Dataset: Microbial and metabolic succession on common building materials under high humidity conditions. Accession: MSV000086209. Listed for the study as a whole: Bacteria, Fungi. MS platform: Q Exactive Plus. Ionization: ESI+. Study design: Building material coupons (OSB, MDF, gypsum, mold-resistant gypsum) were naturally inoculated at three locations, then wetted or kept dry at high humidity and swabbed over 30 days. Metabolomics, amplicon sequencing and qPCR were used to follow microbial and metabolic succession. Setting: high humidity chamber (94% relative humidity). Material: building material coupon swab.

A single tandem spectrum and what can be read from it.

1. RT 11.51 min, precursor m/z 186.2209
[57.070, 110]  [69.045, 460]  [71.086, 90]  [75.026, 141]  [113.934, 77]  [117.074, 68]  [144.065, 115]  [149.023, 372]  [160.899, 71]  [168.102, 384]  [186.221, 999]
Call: Composition C12H28N+; not identified further. Some main peaks are unassigned, so the spectrum may be mixed.
